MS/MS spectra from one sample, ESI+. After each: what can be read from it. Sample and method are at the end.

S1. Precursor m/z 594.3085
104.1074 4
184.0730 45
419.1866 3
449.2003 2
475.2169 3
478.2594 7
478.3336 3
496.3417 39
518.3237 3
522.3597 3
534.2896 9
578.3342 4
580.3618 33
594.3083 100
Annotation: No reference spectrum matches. No confident formula. Precursor loses C2H4O2 to 534.2896. Low-mass fragments fit 104.1074 C5H14NO+. Observed at 101 s.

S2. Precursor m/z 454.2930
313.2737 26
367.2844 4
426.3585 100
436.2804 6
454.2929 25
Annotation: The ion is C21H45NO7P+. Some main peaks are unassigned, so the spectrum may be mixed. Observed at 102 s.

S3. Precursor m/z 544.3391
104.1074 1
146.9809 2
195.1222 2
269.0031 1
311.0153 1
339.2896 3 C21H39O3+
377.3272 20
394.3529 4
459.1737 2
485.2649 39 C23H43NaO7P+
544.3372 100 precursor
Annotation: Probably LPC 18:1 or its isomer PC O-18:1, C26H52NO7P, as [M+Na]+. This ion alone may not settle the call. Estimated probability 0.72. Observed at 109 s.

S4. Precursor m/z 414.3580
59.0634 3
85.0291 6 C4H5O2+
217.0191 4
218.0224 5
341.2675 7 C20H37O4+
355.2876 5
400.3425 100 C23H46NO4+
412.3070 3
412.3422 9
412.3911 27
414.3578 52 precursor
Annotation: Best ion formula, uncertain: C24H48NO4+. Estimated probability 0.78. Observed at 110 s.

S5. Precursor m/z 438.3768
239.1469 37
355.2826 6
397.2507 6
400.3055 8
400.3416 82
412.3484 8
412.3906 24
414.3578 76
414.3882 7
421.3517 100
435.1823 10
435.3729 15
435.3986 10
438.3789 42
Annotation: Best ion formula, uncertain: C23H52NO6+. A better scan would help confirm this. Observed at 110 s.

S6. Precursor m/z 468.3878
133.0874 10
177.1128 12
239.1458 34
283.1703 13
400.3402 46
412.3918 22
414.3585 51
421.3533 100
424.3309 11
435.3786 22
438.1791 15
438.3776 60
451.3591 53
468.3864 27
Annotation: Best ion formula, uncertain: C24H54NO7+. A better scan would help confirm this. Observed at 110 s.

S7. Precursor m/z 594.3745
184.0733 34 C5H15NO4P+
504.3478 10
510.3573 9 C25H53NO7P+
522.3567 100 C26H53NO7P+
594.3777 28 precursor
Annotation: Tentatively the lipid PC 21:1;O (C29H56NO9P, [M+H]+). A better scan would help confirm this. Estimated probability 0.62. Observed at 111 s.

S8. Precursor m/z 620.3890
184.0737 44 C5H15NO4P+
504.3465 12 C26H51NO6P+
510.3561 4 C25H53NO7P+
510.3753 4
522.3579 100 C26H53NO7P+
594.3173 5
594.3780 49 C29H57NO9P+
620.3923 38 precursor
Annotation: Best ion formula, uncertain: C31H59NO9P+. Observed at 111 s.

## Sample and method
Source: Rattus norvegicus
Preparation in this study: Lipid extraction from supraspinatus muscle.
Health: rotator cuff tear
Setting: right shoulder
Material: supraspinatus muscle
Time: 0 days after surgery
Title: Metabolomics Workbench ST000666 - GNPS - Rat Rotator Cuff Lipidomics
Tags: Metabolomics Workbench, ST000666, MS analysis
